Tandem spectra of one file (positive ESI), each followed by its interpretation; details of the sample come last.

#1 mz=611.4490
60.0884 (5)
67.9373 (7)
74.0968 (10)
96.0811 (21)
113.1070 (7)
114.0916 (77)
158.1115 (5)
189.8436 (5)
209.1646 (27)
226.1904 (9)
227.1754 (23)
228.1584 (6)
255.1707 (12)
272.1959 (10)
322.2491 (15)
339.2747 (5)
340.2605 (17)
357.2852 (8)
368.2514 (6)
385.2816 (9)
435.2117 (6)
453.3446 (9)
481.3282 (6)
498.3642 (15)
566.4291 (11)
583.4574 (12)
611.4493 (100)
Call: Losses from the precursor: CH3NO to 566.4291. Small ions: 114.0916 C6H12NO+, 96.0811 C6H10N+, 74.0968 C4H12N+. Eluted at 3.4 min.

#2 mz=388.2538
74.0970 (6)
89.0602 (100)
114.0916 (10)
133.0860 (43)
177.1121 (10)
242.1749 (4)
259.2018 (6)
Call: Likely Octaethylene glycol, OCCOCCOCCOCCOCCOCCOCCOCCO (C16H34O9, [M+NH4]+). Class: Organooxygen compounds. Eluted at 2.8 min.
Possible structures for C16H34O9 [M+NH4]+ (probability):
Octaethylene glycol, OCCOCCOCCOCCOCCOCCOCCOCCO 89%
none of these 11%
Fragment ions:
m/z 89.0602 C4H9O2+
m/z 133.0860 C6H13O3+
m/z 177.1121 C8H17O4+
m/z 242.1749 C13H24NO3+ loss of C3H14O6

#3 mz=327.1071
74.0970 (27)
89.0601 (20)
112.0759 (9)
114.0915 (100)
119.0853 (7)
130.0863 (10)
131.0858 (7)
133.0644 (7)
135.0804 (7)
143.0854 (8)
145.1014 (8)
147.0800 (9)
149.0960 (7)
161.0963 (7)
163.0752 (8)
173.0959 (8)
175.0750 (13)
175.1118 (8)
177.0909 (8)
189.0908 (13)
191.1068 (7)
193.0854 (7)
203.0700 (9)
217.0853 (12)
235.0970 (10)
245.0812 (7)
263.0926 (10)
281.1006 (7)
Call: Likely formula C15H18O8 ([M+H]+, ion C15H19O8+). Some main peaks are unassigned, so the spectrum may be mixed. Eluted at 2.8 min.

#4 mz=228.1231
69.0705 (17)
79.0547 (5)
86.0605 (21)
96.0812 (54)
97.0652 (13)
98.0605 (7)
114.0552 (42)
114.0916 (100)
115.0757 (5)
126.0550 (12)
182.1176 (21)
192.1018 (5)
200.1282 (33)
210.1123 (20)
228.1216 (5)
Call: The ion is C11H18NO4+. Class: Fatty Acyls. A better scan would help confirm this. Eluted at 2.6 min.
Fragment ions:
m/z 69.0705 C5H9+ loss of C6H9NO4
m/z 79.0547 C6H7+ loss of C5H11NO4
m/z 86.0605 C4H8NO+ loss of C7H10O3
m/z 96.0812 C6H10N+ loss of C5H8O4
m/z 97.0652 C6H9O+ loss of C5H9NO3
m/z 98.0605 C5H8NO+ loss of C6H10O3
m/z 114.0552 C5H8NO2+ loss of C6H10O2
m/z 114.0916 C6H12NO+ loss of C5H6O3
m/z 115.0757 C6H11O2+ loss of C5H7NO2
m/z 126.0550 C6H8NO2+ loss of C5H10O2
m/z 182.1176 C10H16NO2+ loss of CH2O2
m/z 192.1018 C11H14NO2+ loss of 2 H2O
m/z 200.1282 C10H18NO3+ loss of CO
m/z 210.1123 C11H16NO3+ loss of H2O
m/z 228.1216 C11H18NO4+ (precursor)

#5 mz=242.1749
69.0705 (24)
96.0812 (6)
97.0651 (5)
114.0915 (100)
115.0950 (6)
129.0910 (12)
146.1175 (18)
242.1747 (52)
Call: Likely formula C13H23NO3 ([M+H]+, ion C13H24NO3+). Eluted at 2.2 min.
Fragment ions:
m/z 69.0705 C5H9+ loss of C8H15NO3
m/z 96.0812 C6H10N+ loss of C7H14O3
m/z 97.0651 C6H9O+ loss of C7H15NO2
m/z 114.0915 C6H12NO+ loss of C7H12O2
m/z 129.0910 C7H13O2+ loss of C6H11NO
m/z 146.1175 C7H16NO2+ loss of C6H8O
m/z 242.1747 C13H24NO3+ (precursor)

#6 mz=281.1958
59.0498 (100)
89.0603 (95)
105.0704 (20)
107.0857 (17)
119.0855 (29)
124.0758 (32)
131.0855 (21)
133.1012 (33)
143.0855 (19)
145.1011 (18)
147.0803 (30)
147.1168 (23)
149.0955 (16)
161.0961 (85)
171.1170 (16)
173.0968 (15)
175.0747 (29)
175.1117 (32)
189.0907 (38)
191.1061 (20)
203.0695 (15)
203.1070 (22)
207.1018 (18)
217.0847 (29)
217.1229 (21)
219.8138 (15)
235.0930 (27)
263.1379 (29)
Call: Likely formula C13H28O6 ([M+H]+, ion C13H29O6+). Eluted at 3.5 min.

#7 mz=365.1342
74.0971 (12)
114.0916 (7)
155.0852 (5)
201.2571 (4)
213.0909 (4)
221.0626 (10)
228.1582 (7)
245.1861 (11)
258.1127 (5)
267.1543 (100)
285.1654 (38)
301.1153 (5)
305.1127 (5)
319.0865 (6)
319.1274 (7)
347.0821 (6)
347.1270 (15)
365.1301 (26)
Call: Small ions: 114.0916 C6H12NO+, 74.0971 C4H12N+. Eluted at 1.4 min.

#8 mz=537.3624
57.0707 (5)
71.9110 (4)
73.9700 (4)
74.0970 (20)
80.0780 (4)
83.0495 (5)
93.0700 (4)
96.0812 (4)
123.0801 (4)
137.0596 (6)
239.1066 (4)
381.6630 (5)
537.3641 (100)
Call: Small ions: 96.0812 C6H10N+, 93.0700 C7H9+, 83.0495 C5H7O+, 74.0970 C4H12N+. Eluted at 4.5 min.

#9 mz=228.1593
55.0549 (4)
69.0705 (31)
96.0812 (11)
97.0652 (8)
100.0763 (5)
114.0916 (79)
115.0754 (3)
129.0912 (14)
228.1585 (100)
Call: Ranked ion formulas (unconfirmed): C12H22NO3+, score 0.85. Top candidate: [M+H]+ of C12H21NO3. Under C12H22NO3+: fragments: 129.0912 C7H13O2+, 115.0754 C6H11O2+, 114.0916 C6H12NO+, 100.0763 C5H10NO+, 97.0652 C6H9O+, 96.0812 C6H10N+, 69.0705 C5H9+, 55.0549 C4H7+. Eluted at 4.2 min.

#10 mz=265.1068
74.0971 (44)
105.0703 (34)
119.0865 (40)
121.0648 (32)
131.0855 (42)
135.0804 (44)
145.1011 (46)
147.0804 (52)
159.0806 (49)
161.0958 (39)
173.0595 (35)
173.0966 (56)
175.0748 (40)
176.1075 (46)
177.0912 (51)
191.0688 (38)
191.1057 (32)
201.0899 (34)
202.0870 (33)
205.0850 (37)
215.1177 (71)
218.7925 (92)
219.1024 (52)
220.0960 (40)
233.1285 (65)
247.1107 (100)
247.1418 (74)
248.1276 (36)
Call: Tentative composition C14H17O5+. Eluted at 2.3 min.

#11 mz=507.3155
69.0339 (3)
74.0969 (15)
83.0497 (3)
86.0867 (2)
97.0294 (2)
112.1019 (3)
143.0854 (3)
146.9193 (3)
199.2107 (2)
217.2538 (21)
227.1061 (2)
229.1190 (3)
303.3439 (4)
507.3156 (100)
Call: The ion is C24H44N4NaO6+. This ion alone may not settle the call. Eluted at 3.9 min.

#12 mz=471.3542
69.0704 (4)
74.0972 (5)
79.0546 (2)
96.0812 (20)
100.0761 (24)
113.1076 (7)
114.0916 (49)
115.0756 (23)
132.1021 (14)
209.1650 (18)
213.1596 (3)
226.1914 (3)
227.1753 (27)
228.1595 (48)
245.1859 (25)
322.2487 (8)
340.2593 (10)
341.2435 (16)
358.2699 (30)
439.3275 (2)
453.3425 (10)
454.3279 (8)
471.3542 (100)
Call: Likely NCCCCCC(=O)NCCCCCC(=O)NCCCCCC(=O)NCCCCCC(=O)O (C24H46N4O5, [M+H]+). Class: Fatty Acyls. Eluted at 3.2 min.
Possible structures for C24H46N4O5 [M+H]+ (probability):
NCCCCCC(=O)NCCCCCC(=O)NCCCCCC(=O)NCCCCCC(=O)O 76%
none of these 24%
Fragment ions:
m/z 69.0704 C5H9+
m/z 74.0972 C4H12N+
m/z 79.0546 C6H7+
m/z 96.0812 C6H10N+
m/z 100.0761 C5H10NO+
m/z 113.1076 C6H13N2+
m/z 114.0916 C6H12NO+
m/z 115.0756 C6H11O2+
m/z 132.1021 C6H14NO2+
m/z 209.1650 C12H21N2O+
m/z 213.1596 C11H21N2O2+
m/z 226.1914 C12H24N3O+
m/z 227.1753 C12H23N2O2+
m/z 228.1595 C12H22NO3+
m/z 245.1859 C12H25N2O3+
m/z 341.2435 C18H33N2O4+ loss of C6H14N2O
m/z 454.3279 C24H44N3O5+ loss of NH3
m/z 471.3542 C24H47N4O5+ (precursor)

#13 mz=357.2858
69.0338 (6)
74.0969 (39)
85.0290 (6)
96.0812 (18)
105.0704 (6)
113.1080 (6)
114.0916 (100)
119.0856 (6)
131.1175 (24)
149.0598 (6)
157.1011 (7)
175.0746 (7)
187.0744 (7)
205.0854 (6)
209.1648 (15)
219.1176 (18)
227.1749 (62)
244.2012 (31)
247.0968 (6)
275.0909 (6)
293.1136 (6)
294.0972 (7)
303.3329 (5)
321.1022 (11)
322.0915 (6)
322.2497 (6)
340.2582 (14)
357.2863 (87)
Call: Likely formula C18H36N4O3 ([M+H]+, ion C18H37N4O3+). A better scan would help confirm this. Eluted at 1.8 min.
Possible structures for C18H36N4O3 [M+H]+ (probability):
NCCCCCC(=O)NCCCCCC(=O)NCCCCCC(N)=O (in silico) 17%
none of these 83%
Fragment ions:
m/z 69.0338 C4H5O+
m/z 74.0969 C4H12N+
m/z 85.0290 C4H5O2+
m/z 96.0812 C6H10N+
m/z 105.0704 C8H9+
m/z 113.1080 C6H13N2+
m/z 114.0916 C6H12NO+
m/z 119.0856 C9H11+
m/z 131.1175 C6H15N2O+
m/z 149.0598 C9H9O2+
m/z 157.1011 C12H13+
m/z 209.1648 C12H21N2O+ loss of C6H16N2O2
m/z 322.2497 C18H32N3O2+ loss of H2O + NH3
m/z 357.2863 C18H37N4O3+ (precursor)

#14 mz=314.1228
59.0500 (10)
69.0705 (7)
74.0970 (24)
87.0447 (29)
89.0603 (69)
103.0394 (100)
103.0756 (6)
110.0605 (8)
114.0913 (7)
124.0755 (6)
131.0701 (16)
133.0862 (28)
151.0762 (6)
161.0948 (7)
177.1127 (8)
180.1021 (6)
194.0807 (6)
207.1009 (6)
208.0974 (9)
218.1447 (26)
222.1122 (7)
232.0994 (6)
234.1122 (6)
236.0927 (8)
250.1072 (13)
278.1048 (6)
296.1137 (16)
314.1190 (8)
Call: Tentative composition C14H20NO7+. A better scan would help confirm this. Eluted at 2.2 min.
Fragment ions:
m/z 59.0500 C3H7O+
m/z 69.0705 C5H9+
m/z 87.0447 C4H7O2+
m/z 89.0603 C4H9O2+
m/z 103.0394 C4H7O3+
m/z 103.0756 C5H11O2+
m/z 131.0701 C6H11O3+ loss of C8H9NO4
m/z 133.0862 C6H13O3+ loss of C8H7NO4
m/z 151.0762 C9H11O2+ loss of C5H9NO5
m/z 177.1127 C8H17O4+ loss of C6H3NO3
m/z 180.1021 C10H14NO2+ loss of C4H6O5
m/z 208.0974 C11H14NO3+ loss of C3H6O4
m/z 222.1122 C12H16NO3+ loss of C2H4O4
m/z 234.1122 C13H16NO3+ loss of CH4O4
m/z 236.0927 C12H14NO4+ loss of C2H6O3
m/z 250.1072 C13H16NO4+ loss of CH2O2 + H2O
m/z 296.1137 C14H18NO6+ loss of H2O

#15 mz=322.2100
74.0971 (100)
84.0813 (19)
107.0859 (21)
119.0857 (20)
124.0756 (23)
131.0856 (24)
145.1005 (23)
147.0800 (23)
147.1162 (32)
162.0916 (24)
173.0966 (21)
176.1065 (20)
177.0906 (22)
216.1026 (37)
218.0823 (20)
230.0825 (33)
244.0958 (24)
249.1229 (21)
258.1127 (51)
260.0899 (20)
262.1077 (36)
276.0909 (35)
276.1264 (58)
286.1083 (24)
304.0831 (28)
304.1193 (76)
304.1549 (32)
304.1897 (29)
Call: Small ions: 119.0857 C9H11+, 107.0859 C8H11+, 84.0813 C5H10N+, 74.0971 C4H12N+. Eluted at 2.9 min.

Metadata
Source given for the study: environmental samples
MS platform: Q Exactive
Preparation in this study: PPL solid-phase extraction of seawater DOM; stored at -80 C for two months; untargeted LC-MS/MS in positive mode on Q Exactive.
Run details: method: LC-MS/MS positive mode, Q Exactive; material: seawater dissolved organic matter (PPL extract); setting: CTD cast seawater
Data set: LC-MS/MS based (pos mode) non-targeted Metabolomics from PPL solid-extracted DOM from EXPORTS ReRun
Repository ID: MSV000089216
